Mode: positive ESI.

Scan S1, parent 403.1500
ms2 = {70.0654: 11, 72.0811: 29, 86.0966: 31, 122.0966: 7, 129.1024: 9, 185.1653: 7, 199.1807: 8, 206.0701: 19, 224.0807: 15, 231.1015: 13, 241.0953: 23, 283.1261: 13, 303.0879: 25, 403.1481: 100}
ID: Small ions: 122.0966 C8H12N+, 86.0966 C5H12N+, 72.0811 C4H10N+, 70.0654 C4H8N+. Commonly read as 86.0966 (leucine or isoleucine immonium), 70.0654 (proline immonium), though other structures fit. Eluted at 0.6 min.

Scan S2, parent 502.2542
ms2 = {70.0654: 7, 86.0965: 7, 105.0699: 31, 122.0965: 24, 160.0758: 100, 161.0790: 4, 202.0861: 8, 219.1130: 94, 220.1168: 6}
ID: Small ions: 122.0965 C8H12N+, 105.0699 C8H9+, 86.0965 C5H12N+, 70.0654 C4H8N+. Tentative formulas, best first: C26H36N3O7+, score 0.24. Eluted at 0.7 min.

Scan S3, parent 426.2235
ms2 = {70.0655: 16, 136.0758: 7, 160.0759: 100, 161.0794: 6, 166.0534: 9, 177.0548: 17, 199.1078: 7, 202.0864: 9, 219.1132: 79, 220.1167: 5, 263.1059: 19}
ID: Small ions: 70.0655 C4H8N+. Commonly read as 70.0655 (proline immonium), though other structures fit. Tentative formulas, best first: C20H32N3O7+, score 0.23. Eluted at 0.7 min.

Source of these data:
Source given for the study: environmental samples
MS platform: Q Exactive
Preparation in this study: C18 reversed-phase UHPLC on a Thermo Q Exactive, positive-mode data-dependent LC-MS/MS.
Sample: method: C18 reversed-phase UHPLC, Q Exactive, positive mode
Dataset: EMP 500 Metabolomics
Tags: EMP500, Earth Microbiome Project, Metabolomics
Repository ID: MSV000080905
